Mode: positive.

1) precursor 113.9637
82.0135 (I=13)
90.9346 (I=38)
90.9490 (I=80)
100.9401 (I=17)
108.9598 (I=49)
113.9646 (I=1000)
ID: Reads as iron adduct ion (FeC2H4NO+). A better scan would help confirm this. Retention 10.0 min.

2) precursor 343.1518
105.0311 (I=344)
106.0401 (I=283)
163.0167 (I=155)
163.0473 (I=174)
163.0757 (I=1000) <C10H11O2+ from *CC(C)OC(=O)c1ccccc1>
163.1435 (I=53)
164.0726 (I=140)
341.2038 (I=53)
341.2698 (I=204)
341.3098 (I=272)
ID: Likely Di(propylene glycol) dibenzoate, CC(COCC(C)OC(=O)c1ccccc1)OC(=O)c1ccccc1 (C20H22O5, [M+H]+). Retention 9.8 min.
Ranked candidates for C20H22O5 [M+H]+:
  Di(propylene glycol) dibenzoate, CC(COCC(C)OC(=O)c1ccccc1)OC(=O)c1ccccc1 (74%)
  3-(3-benzoyloxypropoxy)propyl benzoate, O=C(OCCCOCCCOC(=O)c1ccccc1)c1ccccc1 (7%)
  2-(2-benzoyloxypropoxy)propyl benzoate, CC(COC(=O)c1ccccc1)OCC(C)OC(=O)c1ccccc1 (6%)
  not listed (13%)

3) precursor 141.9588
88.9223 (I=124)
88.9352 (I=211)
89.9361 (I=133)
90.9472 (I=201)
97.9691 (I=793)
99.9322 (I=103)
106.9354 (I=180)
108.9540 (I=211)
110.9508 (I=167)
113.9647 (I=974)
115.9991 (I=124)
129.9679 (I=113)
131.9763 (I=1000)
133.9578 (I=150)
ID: Likely inorganic or metal-containing ion. Retention 10.0 min.

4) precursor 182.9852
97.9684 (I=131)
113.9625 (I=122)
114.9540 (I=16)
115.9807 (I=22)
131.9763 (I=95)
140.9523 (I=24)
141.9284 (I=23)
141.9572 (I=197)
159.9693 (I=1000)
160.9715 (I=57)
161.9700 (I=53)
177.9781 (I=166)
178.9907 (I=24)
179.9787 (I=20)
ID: Likely inorganic or metal-containing ion. Retention 10.0 min.

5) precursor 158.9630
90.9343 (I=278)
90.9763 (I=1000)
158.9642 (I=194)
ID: Reads as salt cluster ion (C2H2O4Na3+). A better scan would help confirm this. Retention 9.9 min.

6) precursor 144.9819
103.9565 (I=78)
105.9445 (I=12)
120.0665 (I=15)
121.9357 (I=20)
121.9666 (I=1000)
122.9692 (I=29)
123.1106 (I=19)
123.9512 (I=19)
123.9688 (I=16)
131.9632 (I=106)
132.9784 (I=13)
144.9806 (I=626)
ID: Likely inorganic or metal-containing ion. Retention 9.9 min.

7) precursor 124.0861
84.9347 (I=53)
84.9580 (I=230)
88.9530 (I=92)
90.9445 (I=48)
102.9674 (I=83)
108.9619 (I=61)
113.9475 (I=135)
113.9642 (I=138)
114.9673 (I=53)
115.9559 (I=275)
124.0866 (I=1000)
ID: Tentative composition C6H10N3+. A better scan would help confirm this. Retention 10.0 min.

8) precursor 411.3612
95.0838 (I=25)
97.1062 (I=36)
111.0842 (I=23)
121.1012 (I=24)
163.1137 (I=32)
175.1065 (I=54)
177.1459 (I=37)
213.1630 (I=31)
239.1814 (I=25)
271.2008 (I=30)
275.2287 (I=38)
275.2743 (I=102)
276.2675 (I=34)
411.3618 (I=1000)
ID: Tentative composition C29H47O+. A better scan would help confirm this. Retention 9.6 min.

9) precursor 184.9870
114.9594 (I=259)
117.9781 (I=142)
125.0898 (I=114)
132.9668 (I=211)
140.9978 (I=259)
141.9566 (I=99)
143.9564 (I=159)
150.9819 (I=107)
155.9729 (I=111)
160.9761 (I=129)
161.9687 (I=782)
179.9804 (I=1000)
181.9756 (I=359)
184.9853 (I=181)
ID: Likely inorganic or metal-containing ion. A better scan would help confirm this. Retention 10.0 min.

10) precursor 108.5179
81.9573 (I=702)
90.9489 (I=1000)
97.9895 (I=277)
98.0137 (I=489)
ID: Likely inorganic or metal-containing ion. A better scan would help confirm this. Retention 10.0 min.

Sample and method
Species: Homo sapiens
MS platform: maXis
Clinical group: deceased
Material: skin swab
Extract: 80% methanol
Method: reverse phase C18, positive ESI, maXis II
Treatment: decomposition of donor body outdoors
Data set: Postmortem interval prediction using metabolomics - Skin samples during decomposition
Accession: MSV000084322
